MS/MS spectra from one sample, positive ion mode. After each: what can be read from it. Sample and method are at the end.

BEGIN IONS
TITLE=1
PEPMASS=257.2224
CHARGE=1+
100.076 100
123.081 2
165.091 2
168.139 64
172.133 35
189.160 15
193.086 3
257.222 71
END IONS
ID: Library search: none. No confident formula. Small ions: 172.133 C9H18NO2+, 168.139 C10H18NO+, 100.076 C5H10NO+. tR 228 s.

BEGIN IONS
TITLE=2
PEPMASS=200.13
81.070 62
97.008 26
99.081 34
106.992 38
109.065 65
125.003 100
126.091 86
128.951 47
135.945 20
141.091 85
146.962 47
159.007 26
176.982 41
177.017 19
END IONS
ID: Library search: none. No confident formula. Small ions: 141.091 C8H13O2+, 126.091 C7H12NO+, 109.065 C7H9O+, 99.081 C6H11O+, 81.070 C6H9+. tR 279 s.

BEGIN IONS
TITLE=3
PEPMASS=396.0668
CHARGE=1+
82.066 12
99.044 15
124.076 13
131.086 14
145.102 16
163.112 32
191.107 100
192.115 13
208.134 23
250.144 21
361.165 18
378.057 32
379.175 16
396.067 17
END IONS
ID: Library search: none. No confident formula. Small ions: 163.112 C11H15O+, 145.102 C11H13+, 131.086 C10H11+, 124.076 C7H10NO+, 99.044 C5H7O2+, 82.066 C5H8N+. tR 397 s.

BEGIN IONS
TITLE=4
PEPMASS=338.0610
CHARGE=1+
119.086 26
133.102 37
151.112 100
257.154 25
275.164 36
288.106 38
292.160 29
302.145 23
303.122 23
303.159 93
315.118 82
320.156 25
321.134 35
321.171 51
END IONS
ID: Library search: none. No confident formula. Small ions: 133.102 C10H13+, 119.086 C9H11+. tR 366 s.

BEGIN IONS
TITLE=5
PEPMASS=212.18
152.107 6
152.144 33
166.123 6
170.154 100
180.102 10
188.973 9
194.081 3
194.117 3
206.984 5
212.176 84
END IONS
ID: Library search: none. No confident formula. tR 312 s.

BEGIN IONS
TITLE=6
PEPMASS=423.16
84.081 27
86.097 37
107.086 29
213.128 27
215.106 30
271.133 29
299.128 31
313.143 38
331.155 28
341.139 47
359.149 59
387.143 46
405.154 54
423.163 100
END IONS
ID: Reads as metal adduct ion. Estimated probability 0.60. tR 301 s.

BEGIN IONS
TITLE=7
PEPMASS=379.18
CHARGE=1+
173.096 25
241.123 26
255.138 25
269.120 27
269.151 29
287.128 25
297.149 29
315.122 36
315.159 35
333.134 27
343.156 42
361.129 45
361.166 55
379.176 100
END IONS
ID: Probably not a sample metabolite as such: calcium adduct ion, CaC16H34NO4Cl+. Estimated probability 0.55. tR 307 s.

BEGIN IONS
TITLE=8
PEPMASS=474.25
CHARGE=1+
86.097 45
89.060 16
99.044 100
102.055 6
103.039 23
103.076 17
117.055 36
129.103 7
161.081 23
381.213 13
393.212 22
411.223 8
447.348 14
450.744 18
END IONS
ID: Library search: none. No confident formula. Small ions: 161.081 C7H13O4+, 129.103 C6H13N2O+, 117.055 C5H9O3+, 103.076 C5H11O2+, 103.039 C4H7O3+, 102.055 C4H8NO2+, 99.044 C5H7O2+, 89.060 C4H9O2+, 86.097 C5H12N+. tR 256 s.

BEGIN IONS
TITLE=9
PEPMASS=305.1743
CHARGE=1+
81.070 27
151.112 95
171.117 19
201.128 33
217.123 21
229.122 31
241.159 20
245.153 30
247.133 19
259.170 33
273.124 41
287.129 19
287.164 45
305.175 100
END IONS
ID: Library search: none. No confident formula. Small ions: 171.117 C13H15+, 151.112 C10H15O+, 81.070 C6H9+. tR 347 s.

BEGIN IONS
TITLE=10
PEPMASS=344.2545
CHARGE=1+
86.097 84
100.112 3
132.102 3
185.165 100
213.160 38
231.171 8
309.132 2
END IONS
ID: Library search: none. No confident formula. Small ions: 86.097 C5H12N+. tR 276 s.

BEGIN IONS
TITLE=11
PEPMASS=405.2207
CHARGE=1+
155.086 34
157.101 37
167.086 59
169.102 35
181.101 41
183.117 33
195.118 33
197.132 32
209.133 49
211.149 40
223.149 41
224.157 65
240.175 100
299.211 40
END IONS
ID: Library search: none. No confident formula. Small ions: 169.102 C13H13+, 157.101 C12H13+, 155.086 C12H11+. tR 376 s.

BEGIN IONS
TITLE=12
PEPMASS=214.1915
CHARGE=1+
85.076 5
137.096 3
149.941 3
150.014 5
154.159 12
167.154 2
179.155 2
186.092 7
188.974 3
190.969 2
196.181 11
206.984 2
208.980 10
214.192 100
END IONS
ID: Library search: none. No confident formula. Small ions: 167.154 C10H19N2+, 154.159 C10H20N+, 85.076 C4H9N2+. tR 312 s.

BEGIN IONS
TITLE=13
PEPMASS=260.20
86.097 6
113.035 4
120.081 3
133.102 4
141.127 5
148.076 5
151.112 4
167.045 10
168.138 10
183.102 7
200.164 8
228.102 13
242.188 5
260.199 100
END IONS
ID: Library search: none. No confident formula. Small ions: 168.138 C10H18NO+, 141.127 C9H17O+, 133.102 C10H13+, 120.081 C8H10N+, 86.097 C5H12N+. tR 290 s.

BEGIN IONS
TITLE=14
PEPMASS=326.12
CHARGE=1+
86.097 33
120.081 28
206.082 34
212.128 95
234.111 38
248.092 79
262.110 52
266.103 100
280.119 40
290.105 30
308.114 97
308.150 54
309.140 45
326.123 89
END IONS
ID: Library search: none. No confident formula. Small ions: 120.081 C8H10N+, 86.097 C5H12N+. tR 232 s.

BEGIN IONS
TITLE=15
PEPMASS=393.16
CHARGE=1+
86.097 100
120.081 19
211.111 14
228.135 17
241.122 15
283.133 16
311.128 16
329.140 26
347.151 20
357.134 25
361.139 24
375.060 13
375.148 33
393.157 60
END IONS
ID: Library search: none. No confident formula. Small ions: 120.081 C8H10N+, 86.097 C5H12N+. tR 253 s.

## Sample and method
Study organism: Pseudonitzschia
Mass spectrometer: Q-Exactive
Preparation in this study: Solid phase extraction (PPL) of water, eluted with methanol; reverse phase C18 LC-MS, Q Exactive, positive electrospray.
This injection: setting: coastal seawater site; material: coastal seawater dissolved organic matter; extract: unfiltered
Study: Pseudonitzschia Metabolomes
Tags: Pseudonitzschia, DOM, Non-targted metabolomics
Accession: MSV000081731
